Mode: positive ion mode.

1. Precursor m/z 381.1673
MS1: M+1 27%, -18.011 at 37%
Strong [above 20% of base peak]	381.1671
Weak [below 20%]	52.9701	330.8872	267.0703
Tentative composition C21H26NaO5+. Another ion of the same compound would help confirm this. Eluted at 9.5 min. CE 23.

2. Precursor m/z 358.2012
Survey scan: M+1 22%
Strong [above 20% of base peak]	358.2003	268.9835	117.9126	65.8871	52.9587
Tentative composition C21H28NO4+. Eluted at 9.3 min. CE 23.

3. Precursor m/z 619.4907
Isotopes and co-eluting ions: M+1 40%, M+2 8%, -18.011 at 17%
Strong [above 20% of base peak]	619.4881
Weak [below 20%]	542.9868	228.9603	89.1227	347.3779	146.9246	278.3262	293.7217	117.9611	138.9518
Composition C36H68NaO6+; not identified further. Another ion of the same compound would help confirm this. Eluted at 9.5 min. CE 23.

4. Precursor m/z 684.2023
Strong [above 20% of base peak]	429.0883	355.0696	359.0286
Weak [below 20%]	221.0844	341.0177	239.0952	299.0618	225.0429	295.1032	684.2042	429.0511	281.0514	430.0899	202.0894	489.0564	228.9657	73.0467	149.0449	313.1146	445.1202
Reads as siloxane background ion. (p = 0.95) The spectrum may be mixed. Eluted at 9.3 min. CE 23.

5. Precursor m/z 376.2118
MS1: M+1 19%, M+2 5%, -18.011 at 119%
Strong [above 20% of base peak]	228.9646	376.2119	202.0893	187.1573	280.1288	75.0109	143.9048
Tentative composition C21H30NO5+. A better scan would help confirm this. Eluted at 9.3 min. CE 23.

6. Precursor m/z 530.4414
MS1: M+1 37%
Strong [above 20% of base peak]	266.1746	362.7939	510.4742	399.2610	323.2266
Tentative composition C30H60NO6+. A better scan would help confirm this. Much of the strong signal is not assigned to this ion. Eluted at 9.4 min. CE 23.

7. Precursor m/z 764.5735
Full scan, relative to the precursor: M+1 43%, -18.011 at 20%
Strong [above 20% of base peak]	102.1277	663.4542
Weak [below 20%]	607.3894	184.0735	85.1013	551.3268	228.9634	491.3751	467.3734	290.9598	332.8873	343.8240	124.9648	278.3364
No confident match or formula. Eluted at 9.5 min. CE 23.

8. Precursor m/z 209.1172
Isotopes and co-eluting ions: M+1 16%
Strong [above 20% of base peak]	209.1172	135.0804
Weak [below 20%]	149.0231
Ion C12H17O3+, likely [M+H]+ of C12H16O3; structure open. (p = 0.84). Eluted at 9.5 min. CE 23.
Peaks: 135.0804 C9H11O+; 209.1172 precursor

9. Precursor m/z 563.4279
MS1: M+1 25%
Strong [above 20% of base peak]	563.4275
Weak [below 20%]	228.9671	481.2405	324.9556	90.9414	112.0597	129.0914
Tentative composition C32H60NaO6+. A better scan would help confirm this. Eluted at 9.5 min. CE 23.

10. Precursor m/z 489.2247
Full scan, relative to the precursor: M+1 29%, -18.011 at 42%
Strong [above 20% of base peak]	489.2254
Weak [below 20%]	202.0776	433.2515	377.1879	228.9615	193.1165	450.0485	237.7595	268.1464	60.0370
Unknown. Eluted at 9.5 min. CE 23.

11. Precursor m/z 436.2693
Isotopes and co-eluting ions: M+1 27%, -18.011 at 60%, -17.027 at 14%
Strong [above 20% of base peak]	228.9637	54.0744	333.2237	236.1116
Tentative composition C24H38NO6+. Much of the strong signal is not assigned to this ion. Eluted at 9.4 min. CE 23.

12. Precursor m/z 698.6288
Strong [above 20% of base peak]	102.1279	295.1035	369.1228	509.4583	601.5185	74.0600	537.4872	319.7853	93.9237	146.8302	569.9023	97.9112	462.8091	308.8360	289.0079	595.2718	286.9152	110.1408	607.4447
Tentative composition C42H84NO6+. The spectrum may be mixed. Eluted at 9.4 min. CE 23.

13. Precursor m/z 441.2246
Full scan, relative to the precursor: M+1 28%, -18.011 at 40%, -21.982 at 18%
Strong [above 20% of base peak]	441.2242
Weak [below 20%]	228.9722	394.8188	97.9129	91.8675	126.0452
Tentative composition C24H34NaO6+. Another ion of the same compound would help confirm this. Eluted at 9.4 min. CE 23.

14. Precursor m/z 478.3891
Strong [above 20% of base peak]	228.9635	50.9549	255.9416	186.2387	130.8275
Tentative composition C29H52NO4+. Much of the strong signal is not assigned to this ion. The spectrum may be mixed. Eluted at 9.6 min. CE 23.

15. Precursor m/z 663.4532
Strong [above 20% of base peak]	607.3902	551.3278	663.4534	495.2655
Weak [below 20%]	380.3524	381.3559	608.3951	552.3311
[M+H]+ of C42H63O4P, probably Tris(2,4-di-tert-butylphenyl)phosphate, CC(C)(C)c1ccc(OP(=O)(Oc2ccc(C(C)(C)C)cc2C(C)(C)C)Oc2ccc(C(C)(C)C)cc2C(C)(C)C)c(C(C)(C)C)c1. Class: Organic phosphoric acids and derivatives. (p = 0.78) The spectrum may be mixed. Eluted at 9.4 min. CE 23.
Peaks: 495.2655 C30H40O4P+; 551.3278 C34H48O4P+; 607.3902 C38H56O4P+; 663.4534 precursor
Possible structures for C42H63O4P [M+H]+ (probability): Tris(2,4-di-tert-butylphenyl)phosphate, CC(C)(C)c1ccc(OP(=O)(Oc2ccc(C(C)(C)C)cc2C(C)(C)C)Oc2ccc(C(C)(C)C)cc2C(C)(C)C)c(C(C)(C)C)c1: 78%; something else: 22%

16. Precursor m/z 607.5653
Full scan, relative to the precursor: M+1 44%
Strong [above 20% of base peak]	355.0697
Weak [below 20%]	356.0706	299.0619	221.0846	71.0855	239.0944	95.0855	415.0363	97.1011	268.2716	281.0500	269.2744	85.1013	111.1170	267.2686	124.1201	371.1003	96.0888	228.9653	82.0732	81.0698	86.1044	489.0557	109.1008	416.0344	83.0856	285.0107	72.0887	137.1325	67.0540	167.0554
Reads as siloxane background ion. (p = 0.95). Eluted at 9.4 min. CE 23.

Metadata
Species: Homo sapiens
Mass spectrometer: Thermo Orbitrap Exploris 240
Material: cultured fibroblast cells
Time: 24 hours post infection
Strain: HFF-hTERT fibroblasts
Treatment: HCMV infection (TB40/E-GFP)
Sample metadata: chromatography: Reversed phase; Phenomenex Kinetex C18 (100 x 2.1mm,2.6um)
Project: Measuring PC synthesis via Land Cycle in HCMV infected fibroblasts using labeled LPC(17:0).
